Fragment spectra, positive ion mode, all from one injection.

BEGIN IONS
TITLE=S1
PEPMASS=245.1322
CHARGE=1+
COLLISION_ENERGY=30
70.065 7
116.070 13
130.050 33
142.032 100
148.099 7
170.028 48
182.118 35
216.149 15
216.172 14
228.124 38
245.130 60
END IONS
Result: Fragments with one fitting formula: 116.070 C5H10NO2+, 70.065 C4H8N+. No formula scored well. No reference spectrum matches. Retention time: 6.2 min.

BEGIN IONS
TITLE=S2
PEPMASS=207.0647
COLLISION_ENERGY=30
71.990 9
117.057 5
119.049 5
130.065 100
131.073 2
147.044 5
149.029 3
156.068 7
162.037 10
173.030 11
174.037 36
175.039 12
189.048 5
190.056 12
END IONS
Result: Ion formula probably C11H11O4+. A better scan would help confirm this. Much of the strong signal is not assigned to this ion. The spectrum may be mixed. Retention time: 6.0 min.

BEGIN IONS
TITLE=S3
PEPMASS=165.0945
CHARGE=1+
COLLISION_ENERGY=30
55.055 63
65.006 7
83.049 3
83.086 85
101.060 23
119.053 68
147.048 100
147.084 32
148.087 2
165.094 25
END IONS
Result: Ion C7H17O2S+, likely [M+H]+ of C7H16O2S; structure open. (p = 0.92). Retention time: 5.9 min.
Annotated peaks: 165.094 C7H17O2S+ precursor | 147.084 C7H15OS+ | 119.053 C5H11OS+ | 101.060 C5H9O2+ | 83.086 C6H11+ | 65.006 CH5OS+ | 55.055 C4H7+
Structure candidates for C7H16O2S [M+H]+, most likely first: C[S+]([O-])CCCCCCO (in silico) 21% | none of these 79%

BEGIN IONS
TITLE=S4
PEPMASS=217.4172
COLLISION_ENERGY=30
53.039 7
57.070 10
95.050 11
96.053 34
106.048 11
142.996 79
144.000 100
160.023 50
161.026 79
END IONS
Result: No formula scored well. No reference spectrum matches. Retention time: 6.2 min.

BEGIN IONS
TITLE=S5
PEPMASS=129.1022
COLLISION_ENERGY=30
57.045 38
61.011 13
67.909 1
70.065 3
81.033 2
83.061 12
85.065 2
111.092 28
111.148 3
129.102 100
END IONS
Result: Precursor loses H2O to 111.092, C2H6O to 83.061. Fragments with one fitting formula: 111.092 C6H11N2+, 83.061 C4H7N2+, 70.065 C4H8N+, 57.045 C2H5N2+. No formula scored well. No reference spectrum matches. Retention time: 5.6 min.

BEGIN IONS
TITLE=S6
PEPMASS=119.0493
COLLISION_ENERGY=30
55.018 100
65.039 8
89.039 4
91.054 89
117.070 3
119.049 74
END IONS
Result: Composition C8H7O+; not identified further. A better scan would help confirm this. (p = 0.97) The spectrum may be mixed. Retention time: 5.8 min.
Annotated peaks: 119.049 C8H7O+ precursor | 91.054 C7H7+ | 65.039 C5H5+ | 55.018 C3H3O+
Structure candidates for C8H8O2 [M+H-H2O]+, most likely first: Phenylacetic acid, O=C(O)Cc1ccccc1 30% | none of these 70%

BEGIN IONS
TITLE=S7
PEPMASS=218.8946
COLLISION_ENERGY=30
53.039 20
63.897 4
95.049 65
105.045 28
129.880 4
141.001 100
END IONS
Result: No formula scored well. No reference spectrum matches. Retention time: 6.2 min.

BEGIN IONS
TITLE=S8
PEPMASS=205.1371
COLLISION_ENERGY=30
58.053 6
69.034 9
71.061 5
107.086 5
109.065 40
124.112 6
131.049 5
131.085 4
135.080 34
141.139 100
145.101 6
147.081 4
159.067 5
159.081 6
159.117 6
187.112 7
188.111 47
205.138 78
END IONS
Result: Precursor loses NH3 to 188.111. Tentative formulas, best first: C9H21N2OS+, score 0.93. The first would be C9H20N2OS as [M+H]+. If C9H21N2OS+: peaks explained: 188.111 C9H18NOS+, 141.139 C8H17N2+, 124.112 C8H14N+, 109.065 C7H9O+, 107.086 C8H11+, 71.061 C3H7N2+, 69.034 C4H5O+. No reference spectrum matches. Retention time: 5.9 min.

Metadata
Species: Arabidopsis thaliana
MS platform: Thermo Q Exactive HF hybrid Orbitrap
Method: HILIC amide, positive mode
Material: plant tissue
Study: Arabidopsis Nit1 knockout metabolomics
